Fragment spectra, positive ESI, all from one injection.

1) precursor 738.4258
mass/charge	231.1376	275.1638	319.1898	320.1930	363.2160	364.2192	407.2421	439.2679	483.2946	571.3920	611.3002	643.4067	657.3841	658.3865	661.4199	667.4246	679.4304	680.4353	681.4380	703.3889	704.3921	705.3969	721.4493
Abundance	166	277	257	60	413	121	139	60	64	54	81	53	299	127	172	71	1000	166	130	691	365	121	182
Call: Composition C35H64NO15+; not identified further. This scan alone may not settle the call. Eluted at 385 s.

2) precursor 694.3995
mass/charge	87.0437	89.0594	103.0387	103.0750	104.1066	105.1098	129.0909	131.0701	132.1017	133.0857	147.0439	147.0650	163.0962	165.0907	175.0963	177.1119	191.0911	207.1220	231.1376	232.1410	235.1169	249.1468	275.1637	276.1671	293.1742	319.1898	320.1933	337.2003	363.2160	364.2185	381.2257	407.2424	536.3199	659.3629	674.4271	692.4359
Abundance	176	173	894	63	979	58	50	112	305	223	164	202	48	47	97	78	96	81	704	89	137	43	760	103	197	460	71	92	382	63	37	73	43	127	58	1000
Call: Ion formula probably C33H60NO14+. This scan alone may not settle the call. (p = 0.79). Eluted at 383 s.
Assigned peaks: 659.3629 C33H55O13+ loss of H2O + NH3; 363.2160 C21H31O5+; 337.2003 C19H29O5+; 319.1898 C19H27O4+; 293.1742 C17H25O4+; 275.1637 C17H23O3+; 249.1468 C15H21O3+; 235.1169 C10H19O6+; 231.1376 C15H19O2+; 207.1220 C9H19O5+; 191.0911 C8H15O5+; 177.1119 C8H17O4+; 175.0963 C8H15O4+; 165.0907 C10H13O2+; 163.0962 C7H15O4+; 147.0650 C6H11O4+; 147.0439 C9H7O2+; 131.0701 C6H11O3+; 129.0909 C7H13O2+; 103.0750 C5H11O2+; 103.0387 C4H7O3+; 89.0594 C4H9O2+; 87.0437 C4H7O2+

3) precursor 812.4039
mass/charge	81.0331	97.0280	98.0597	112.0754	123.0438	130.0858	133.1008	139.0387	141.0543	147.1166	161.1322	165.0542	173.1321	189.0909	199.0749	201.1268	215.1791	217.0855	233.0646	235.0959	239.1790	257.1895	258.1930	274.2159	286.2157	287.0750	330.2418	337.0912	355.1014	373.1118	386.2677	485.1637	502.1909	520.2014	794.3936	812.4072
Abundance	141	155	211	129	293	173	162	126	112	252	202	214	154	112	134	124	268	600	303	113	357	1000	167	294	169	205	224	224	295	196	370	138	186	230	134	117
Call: Mass differences fit H2O to 794.3936. By mass alone: 173.1321 C13H17+, 161.1322 C12H17+, 147.1166 C11H15+, 139.0387 C7H7O3+, 123.0438 C7H7O2+. Eluted at 408 s.

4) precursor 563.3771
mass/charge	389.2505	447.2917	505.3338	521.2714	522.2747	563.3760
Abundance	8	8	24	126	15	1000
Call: Ion formula probably C29H55O10+. This scan alone may not settle the call. Eluted at 406 s.

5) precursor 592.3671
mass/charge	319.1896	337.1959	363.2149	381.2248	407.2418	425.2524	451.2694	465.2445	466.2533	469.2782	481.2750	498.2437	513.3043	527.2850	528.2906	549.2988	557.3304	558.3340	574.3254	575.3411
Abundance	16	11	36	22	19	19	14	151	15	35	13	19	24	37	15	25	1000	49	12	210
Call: C29H54NO11+; most likely C29H50O11 as [M+NH4]+. No structure assigned. This scan alone may not settle the call. (p = 0.77). Eluted at 369 s.
Assigned peaks: 575.3411 C29H51O11+ loss of NH3; 557.3304 C29H49O10+ loss of H2O + NH3

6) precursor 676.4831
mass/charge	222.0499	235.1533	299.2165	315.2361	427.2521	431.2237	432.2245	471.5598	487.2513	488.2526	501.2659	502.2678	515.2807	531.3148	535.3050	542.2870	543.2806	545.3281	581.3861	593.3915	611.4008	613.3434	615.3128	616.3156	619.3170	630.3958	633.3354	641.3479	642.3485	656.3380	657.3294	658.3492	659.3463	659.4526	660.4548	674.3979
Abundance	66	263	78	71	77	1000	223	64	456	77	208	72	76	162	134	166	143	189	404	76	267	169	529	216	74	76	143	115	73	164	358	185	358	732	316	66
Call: Ion formula probably C32H70NO13+. This scan alone may not settle the call. Much of the strong signal is not assigned to this ion. Eluted at 390 s.

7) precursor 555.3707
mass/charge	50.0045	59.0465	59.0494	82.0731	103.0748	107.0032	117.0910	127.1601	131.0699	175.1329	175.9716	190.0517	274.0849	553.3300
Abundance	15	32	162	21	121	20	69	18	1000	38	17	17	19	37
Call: C27H55O11+; most likely C27H54O11 as [M+H]+. No structure assigned. (p = 0.82). Eluted at 414 s.
Possible structures for C27H54O11 [M+H]+ (probability): CC(O)COC(C)COC(C)COC(C)COC(C)COC(C)COC(C)COC(C)COC(C)C(=O)O (in silico) 0.14; CC(O)COC(C)COC(C)COC(C)C(=O)OC(C)COC(C)COC(C)COC(C)COC(C)CO 0.08; CC(O)COC(C)COC(C)COC(C)COC(C)COC(C)COC(C)COC(C)COCCC(=O)O 0.07; none of these 0.71
Assigned peaks: 131.0699 C6H11O3+; 117.0910 C6H13O2+; 103.0748 C5H11O2+; 59.0494 C3H7O+

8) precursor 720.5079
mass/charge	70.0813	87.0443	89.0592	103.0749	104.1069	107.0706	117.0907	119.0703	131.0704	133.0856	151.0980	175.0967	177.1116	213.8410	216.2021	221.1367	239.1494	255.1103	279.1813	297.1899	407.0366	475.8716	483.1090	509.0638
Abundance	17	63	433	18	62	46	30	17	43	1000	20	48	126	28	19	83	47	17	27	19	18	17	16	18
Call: By mass alone: 104.1069 C5H14NO+, 89.0592 C4H9O2+, 87.0443 C4H7O2+. Eluted at 393 s.

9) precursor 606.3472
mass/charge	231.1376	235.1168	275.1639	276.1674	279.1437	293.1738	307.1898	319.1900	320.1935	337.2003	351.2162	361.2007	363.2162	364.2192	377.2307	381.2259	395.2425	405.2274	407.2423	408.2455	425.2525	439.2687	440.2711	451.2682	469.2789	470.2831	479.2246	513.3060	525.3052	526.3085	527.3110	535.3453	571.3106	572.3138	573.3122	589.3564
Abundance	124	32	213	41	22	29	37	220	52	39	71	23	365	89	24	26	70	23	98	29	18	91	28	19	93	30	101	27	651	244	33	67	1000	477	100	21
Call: C29H52NO12+; most likely C29H48O12 as [M+NH4]+. No structure assigned. This scan alone may not settle the call. (p = 0.88). Eluted at 376 s.
Assigned peaks: 571.3106 C29H47O11+ loss of H2O + NH3; 535.3453 C27H51O10+ loss of C2HNO2; 525.3052 C28H45O9+ loss of CH7NO3; 469.2789 C25H41O8+ loss of C4H11NO4; 439.2687 C24H39O7+ loss of C5H13NO5; 395.2425 C22H35O6+; 351.2162 C20H31O5+; 319.1900 C19H27O4+; 275.1639 C17H23O3+; 231.1376 C15H19O2+

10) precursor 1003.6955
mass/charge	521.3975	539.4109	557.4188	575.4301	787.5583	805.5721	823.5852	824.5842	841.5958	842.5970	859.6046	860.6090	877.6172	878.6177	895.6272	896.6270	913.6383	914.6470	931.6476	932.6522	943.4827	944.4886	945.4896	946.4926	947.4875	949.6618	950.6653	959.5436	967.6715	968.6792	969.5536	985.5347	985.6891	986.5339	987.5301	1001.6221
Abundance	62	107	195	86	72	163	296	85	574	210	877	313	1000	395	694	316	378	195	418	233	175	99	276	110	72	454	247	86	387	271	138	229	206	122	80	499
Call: Mass differences fit 2 H2O to 967.6715, 3 H2O to 949.6618. Eluted at 418 s.

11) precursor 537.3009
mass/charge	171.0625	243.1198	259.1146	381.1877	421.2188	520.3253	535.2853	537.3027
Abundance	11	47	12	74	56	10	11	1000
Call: C27H46NaO9+; most likely C27H46O9 as [M+Na]+. No structure assigned. This scan alone may not settle the call. (p = 0.76). Eluted at 420 s.
Assigned peaks: 537.3027 C27H46NaO9+ (precursor); 421.2188 C21H34NaO7+ loss of C6H12O2; 381.1877 C18H30NaO7+ loss of C9H16O2; 259.1146 C10H20NaO6+; 243.1198 C10H20NaO5+; 171.0625 C6H12NaO4+

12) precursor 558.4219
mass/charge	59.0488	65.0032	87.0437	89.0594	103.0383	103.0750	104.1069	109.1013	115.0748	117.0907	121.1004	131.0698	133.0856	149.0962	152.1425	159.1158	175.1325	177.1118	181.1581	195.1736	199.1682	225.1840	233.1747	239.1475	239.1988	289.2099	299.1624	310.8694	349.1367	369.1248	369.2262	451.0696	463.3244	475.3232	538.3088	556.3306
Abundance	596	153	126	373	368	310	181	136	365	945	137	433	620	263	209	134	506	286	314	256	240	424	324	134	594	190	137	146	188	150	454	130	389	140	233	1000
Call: Ion formula probably C27H60NO10+. This spectrum alone may not be enough to confirm it. (p = 0.65). Eluted at 416 s.
Assigned peaks: 463.3244 C24H47O8+ loss of C3H13NO2; 239.1475 C10H23O6+; 233.1747 C12H25O4+; 225.1840 C14H25O2+; 199.1682 C12H23O2+; 195.1736 C13H23O+; 181.1581 C12H21O+; 177.1118 C8H17O4+; 175.1325 C9H19O3+; 159.1158 C12H15+; 152.1425 C10H18N+; 149.0962 C10H13O+; 131.0698 C6H11O3+; 121.1004 C9H13+; 117.0907 C6H13O2+; 115.0748 C6H11O2+; 109.1013 C8H13+; 103.0750 C5H11O2+; 103.0383 C4H7O3+; 89.0594 C4H9O2+; 87.0437 C4H7O2+; 59.0488 C3H7O+

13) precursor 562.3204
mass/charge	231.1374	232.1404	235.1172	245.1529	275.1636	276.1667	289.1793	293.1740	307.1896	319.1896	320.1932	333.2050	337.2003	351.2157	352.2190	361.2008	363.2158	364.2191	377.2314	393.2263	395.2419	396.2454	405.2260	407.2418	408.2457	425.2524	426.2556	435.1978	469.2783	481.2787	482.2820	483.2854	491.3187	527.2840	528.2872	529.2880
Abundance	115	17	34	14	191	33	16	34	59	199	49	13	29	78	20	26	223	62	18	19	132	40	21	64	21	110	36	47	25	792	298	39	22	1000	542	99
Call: C27H48NO11+; most likely C27H44O11 as [M+NH4]+. No structure assigned. This scan alone may not settle the call. (p = 0.82). Eluted at 371 s.
Assigned peaks: 527.2840 C27H43O10+ loss of H2O + NH3; 481.2787 C26H41O8+ loss of CH7NO3; 425.2524 C23H37O7+ loss of C4H11NO4; 395.2419 C22H35O6+ loss of C5H13NO5; 351.2157 C20H31O5+; 307.1896 C18H27O4+; 275.1636 C17H23O3+; 231.1374 C15H19O2+

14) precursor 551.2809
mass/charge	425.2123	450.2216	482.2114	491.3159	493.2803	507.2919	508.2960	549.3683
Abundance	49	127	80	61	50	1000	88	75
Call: C27H44NaO10+; most likely C27H44O10 as [M+Na]+. No structure assigned. (p = 0.72). Eluted at 404 s.
Assigned peaks: 507.2919 C26H44NaO8+ loss of CO2; 493.2803 C27H41O8+ loss of H3NaO2; 450.2216 C22H35NaO8+•; 425.2123 C20H34NaO8+ loss of C7H10O2

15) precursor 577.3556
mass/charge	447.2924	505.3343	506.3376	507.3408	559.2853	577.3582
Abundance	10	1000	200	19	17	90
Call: C27H54NaO11+; most likely C27H54O11 as [M+Na]+. No structure assigned. This scan alone may not settle the call. (p = 0.91). Eluted at 409 s.
Possible structures for C27H54O11 [M+Na]+ (probability): CCCCCCCCOCCOCCOCCOCCOCCOCCOCCOCCOCCC(=O)O 0.46; none of these 0.54

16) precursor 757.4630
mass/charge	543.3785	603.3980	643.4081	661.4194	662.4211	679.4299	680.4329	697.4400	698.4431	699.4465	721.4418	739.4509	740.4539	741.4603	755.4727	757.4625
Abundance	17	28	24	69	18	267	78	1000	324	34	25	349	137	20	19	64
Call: Mass differences fit H2O to 739.4509, C2H4O2 to 697.4400. Eluted at 382 s.

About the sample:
Species: Ostreopsis
Instrument: LTQ Orbitrap Elite
Method: HCD 25 fragmentation
Extract: PPL solid phase extraction at pH 8
Material: culture supernatant
Study: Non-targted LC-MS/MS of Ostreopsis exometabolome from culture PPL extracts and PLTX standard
